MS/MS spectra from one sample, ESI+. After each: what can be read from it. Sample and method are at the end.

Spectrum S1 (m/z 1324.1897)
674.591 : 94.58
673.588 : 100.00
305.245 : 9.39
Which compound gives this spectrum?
Tentative composition C90H156NaO4+. Some main peaks are unassigned, so the spectrum may be mixed. Elutes at 12.3 min. Collision energy 23.

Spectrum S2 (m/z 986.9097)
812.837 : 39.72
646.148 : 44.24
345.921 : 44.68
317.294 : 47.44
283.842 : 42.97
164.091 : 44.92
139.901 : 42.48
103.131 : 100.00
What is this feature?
Tentative composition C63H120NO6+. Some main peaks are unassigned, so the spectrum may be mixed. Elutes at 12.4 min. Collision energy 23.

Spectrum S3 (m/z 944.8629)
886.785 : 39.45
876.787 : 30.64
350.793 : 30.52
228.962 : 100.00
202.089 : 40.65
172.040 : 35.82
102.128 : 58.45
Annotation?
Tentative composition C60H114NO6+. Elutes at 12.4 min. Collision energy 23.

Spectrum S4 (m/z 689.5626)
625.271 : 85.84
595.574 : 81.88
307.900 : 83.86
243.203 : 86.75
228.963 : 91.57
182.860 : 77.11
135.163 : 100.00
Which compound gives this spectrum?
Tentative composition C45H78KO2+. This ion alone may not settle the call. Some main peaks are unassigned, so the spectrum may be mixed. Elutes at 12.3 min. Collision energy 23.

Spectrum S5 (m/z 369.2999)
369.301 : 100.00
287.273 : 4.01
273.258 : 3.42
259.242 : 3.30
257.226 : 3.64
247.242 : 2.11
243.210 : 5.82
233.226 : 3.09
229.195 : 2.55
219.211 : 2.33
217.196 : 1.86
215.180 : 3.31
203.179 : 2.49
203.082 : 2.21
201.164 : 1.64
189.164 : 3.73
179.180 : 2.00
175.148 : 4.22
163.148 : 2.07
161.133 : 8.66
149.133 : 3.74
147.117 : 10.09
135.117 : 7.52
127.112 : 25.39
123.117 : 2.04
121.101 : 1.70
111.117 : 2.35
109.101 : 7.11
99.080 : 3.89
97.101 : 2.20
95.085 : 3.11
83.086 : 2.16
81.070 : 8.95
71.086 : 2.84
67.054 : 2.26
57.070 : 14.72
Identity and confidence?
Tentative composition C22H41O4+. The spectrum may be mixed. Elutes at 12.4 min. Collision energy 23.
Candidates for C22H40O4 [M+H]+, with the chance of each: CCCCCC=CCC=CCCCCCCCC(=O)OCC(CO)CO (11%); other (89%)
Peak formulas, by exact mass: 57.070 C4H9+; 67.054 C5H7+; 71.086 C5H11+; 81.070 C6H9+; 83.086 C6H11+; 95.085 C7H11+; 97.101 C7H13+; 99.080 C6H11O+; 109.101 C8H13+; 111.117 C8H15+; 121.101 C9H13+; 123.117 C9H15+; 127.112 C8H15O+; 135.117 C10H15+; 147.117 C11H15+; 149.133 C11H17+; 161.133 C12H17+; 163.148 C12H19+; 175.148 C13H19+ loss of C9H22O4; 179.180 C13H23+ loss of C9H18O4; 189.164 C14H21+ loss of C8H20O4; 201.164 C15H21+ loss of C7H20O4; 219.211 C16H27+ loss of C6H14O4; 233.226 C17H29+ loss of C5H12O4; 247.242 C18H31+ loss of C4H10O4; 257.226 C19H29+ loss of C3H12O4; 259.242 C19H31+ loss of C3H10O4; 273.258 C20H33+ loss of C2H8O4; 287.273 C21H35+ loss of CH6O4; 369.301 C22H41O4+ precursor

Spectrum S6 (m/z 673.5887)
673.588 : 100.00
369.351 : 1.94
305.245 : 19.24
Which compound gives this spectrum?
C45H78NaO2+; most likely C45H78O2 as [M+Na]+. No structure assigned. Likely class: Steroids and steroid derivatives. Elutes at 12.3 min. Collision energy 23.
Peak formulas, by exact mass: 305.245 C18H34NaO2+; 369.351 C27H45+; 673.588 C45H78NaO2+ precursor

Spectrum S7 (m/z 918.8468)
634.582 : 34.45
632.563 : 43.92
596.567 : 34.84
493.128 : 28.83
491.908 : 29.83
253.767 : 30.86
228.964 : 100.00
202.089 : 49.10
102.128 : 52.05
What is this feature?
Tentative composition C58H112NO6+. Elutes at 12.4 min. Collision energy 23.

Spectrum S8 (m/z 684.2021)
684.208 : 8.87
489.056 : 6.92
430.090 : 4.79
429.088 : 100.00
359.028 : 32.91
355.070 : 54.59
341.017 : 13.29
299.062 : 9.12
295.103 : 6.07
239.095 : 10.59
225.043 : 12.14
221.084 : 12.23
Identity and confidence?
Likely siloxane background ion. Elutes at 12.4 min. Collision energy 23.

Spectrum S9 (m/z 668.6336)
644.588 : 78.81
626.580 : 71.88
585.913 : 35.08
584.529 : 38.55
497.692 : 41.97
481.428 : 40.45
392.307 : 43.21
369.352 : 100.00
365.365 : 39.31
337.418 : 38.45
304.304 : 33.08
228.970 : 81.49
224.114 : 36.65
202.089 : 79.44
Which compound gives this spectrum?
Tentative composition C45H82NO2+. Some main peaks are unassigned, so the spectrum may be mixed. Elutes at 12.3 min. Collision energy 23.

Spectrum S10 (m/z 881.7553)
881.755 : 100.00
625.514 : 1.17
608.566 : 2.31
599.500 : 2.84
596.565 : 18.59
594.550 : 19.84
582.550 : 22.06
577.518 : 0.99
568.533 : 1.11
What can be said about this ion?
Tentative composition C55H102NaO6+. Elutes at 12.2 min. Collision energy 23.

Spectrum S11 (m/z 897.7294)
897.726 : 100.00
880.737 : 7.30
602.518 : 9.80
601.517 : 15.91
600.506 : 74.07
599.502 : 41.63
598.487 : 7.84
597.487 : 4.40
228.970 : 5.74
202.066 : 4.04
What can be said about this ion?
The ion is C55H102KO6+. This ion alone may not settle the call. Elutes at 12.3 min. Collision energy 23.

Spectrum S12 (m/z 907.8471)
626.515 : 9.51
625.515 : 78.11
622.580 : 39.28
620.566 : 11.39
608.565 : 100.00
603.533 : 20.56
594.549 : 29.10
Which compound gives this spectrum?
Tentative composition C57H112NO6+. The selected precursor is its M+1 isotope peak. The spectrum may be mixed. Elutes at 12.4 min. Collision energy 23.

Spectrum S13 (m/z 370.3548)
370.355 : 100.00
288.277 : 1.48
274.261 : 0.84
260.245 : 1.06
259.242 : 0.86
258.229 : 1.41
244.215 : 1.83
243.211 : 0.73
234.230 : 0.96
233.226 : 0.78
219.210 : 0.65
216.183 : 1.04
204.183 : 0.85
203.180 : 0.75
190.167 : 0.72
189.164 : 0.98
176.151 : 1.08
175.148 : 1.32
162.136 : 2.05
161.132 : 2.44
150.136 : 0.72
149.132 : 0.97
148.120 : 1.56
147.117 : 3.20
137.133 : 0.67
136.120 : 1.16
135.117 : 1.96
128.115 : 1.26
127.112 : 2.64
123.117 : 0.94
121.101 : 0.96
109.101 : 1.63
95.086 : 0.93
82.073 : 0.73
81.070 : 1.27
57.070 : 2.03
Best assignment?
The ion is C27H45+. The selected precursor is its M+1 isotope peak. Elutes at 12.3 min. Collision energy 23.

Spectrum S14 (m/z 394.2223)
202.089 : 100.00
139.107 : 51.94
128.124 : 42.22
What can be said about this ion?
Tentative composition C21H32NO6+. A better scan would help confirm this. Elutes at 12.3 min. Collision energy 23.

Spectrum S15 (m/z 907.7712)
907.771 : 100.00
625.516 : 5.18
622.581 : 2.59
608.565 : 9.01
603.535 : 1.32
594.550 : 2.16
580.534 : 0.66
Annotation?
The ion is C57H104NaO6+. Elutes at 12.3 min. Collision energy 23.

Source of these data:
Organism: Homo sapiens
Mass spectrometer: Thermo Orbitrap Exploris 240
Study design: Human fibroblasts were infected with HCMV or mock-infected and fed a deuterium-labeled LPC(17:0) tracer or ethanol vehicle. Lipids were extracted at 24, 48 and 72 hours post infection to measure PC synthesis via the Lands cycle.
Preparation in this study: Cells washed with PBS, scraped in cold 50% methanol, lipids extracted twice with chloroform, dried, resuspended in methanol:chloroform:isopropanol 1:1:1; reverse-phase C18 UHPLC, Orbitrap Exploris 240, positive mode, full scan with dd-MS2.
Material: cultured fibroblast cells
Strain: HFF-hTERT fibroblasts
Time: 72 hours post infection
Treatment: mock infection
Project: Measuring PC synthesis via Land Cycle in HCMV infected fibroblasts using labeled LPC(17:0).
